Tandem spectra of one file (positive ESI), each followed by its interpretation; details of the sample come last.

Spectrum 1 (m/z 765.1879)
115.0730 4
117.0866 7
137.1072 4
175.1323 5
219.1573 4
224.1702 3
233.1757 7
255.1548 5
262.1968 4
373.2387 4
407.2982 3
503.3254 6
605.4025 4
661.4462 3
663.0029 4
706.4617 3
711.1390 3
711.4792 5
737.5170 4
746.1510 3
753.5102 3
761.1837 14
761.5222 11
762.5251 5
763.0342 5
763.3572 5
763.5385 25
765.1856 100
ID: Ion formula probably C32H38NaO20+. This scan alone may not settle the call. RT 9.6 min.

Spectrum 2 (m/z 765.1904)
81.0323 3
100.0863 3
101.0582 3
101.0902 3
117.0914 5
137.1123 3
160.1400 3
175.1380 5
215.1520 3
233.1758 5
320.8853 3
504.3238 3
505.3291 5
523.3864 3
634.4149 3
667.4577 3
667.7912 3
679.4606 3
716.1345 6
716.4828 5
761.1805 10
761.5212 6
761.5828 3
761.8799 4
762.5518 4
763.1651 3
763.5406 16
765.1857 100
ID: Small ions: 117.0914 C6H13O2+, 100.0863 C4H10N3+. RT 9.6 min.

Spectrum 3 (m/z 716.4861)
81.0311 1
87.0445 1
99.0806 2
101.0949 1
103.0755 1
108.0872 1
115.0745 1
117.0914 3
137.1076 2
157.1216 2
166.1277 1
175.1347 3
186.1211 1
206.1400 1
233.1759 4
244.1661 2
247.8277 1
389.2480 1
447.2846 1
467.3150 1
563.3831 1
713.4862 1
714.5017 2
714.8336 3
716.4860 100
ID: Small ions: 137.1076 C8H13N2+, 117.0914 C6H13O2+, 103.0755 C5H11O2+, 99.0806 C6H11O+, 87.0445 C4H7O2+. RT 9.6 min.

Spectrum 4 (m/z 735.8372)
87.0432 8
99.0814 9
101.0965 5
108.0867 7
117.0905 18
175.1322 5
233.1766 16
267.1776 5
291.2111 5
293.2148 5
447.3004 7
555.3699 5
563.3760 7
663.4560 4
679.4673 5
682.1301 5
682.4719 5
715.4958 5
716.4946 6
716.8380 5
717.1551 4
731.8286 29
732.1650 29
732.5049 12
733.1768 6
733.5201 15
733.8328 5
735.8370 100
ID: Small ions: 101.0965 C6H13O+, 87.0432 C4H7O2+. RT 9.7 min.

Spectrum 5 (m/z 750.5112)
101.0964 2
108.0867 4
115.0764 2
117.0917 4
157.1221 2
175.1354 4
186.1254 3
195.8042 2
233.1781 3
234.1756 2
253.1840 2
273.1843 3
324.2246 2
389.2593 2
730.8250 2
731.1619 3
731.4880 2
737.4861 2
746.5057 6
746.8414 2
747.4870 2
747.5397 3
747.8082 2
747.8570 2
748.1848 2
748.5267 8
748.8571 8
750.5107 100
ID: Small ions: 157.1221 C9H17O2+, 101.0964 C6H13O+. RT 9.7 min.

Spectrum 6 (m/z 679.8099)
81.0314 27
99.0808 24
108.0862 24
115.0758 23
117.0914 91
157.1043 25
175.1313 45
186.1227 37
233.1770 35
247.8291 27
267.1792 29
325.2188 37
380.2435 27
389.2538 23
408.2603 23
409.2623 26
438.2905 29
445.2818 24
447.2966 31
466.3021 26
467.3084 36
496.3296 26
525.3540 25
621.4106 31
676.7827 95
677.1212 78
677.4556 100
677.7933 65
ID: Small ions: 117.0914 C6H13O2+, 115.0758 C6H11O2+, 99.0808 C6H11O+. RT 9.7 min.

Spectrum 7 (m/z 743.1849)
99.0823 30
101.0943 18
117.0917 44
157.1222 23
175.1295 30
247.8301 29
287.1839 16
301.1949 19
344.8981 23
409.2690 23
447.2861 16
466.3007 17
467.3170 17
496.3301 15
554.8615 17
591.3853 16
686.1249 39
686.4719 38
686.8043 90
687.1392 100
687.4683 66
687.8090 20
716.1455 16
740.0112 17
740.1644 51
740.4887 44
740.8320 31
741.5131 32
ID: Small ions: 157.1222 C9H17O2+. RT 9.7 min.

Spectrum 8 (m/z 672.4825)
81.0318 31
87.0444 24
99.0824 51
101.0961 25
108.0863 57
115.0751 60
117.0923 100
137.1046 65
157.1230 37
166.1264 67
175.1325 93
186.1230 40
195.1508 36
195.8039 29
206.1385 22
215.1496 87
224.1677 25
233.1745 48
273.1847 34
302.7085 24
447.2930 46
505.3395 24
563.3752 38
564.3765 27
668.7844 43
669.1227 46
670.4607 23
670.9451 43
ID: Small ions: 115.0751 C6H11O2+, 101.0961 C6H13O+, 87.0444 C4H7O2+. RT 9.7 min.
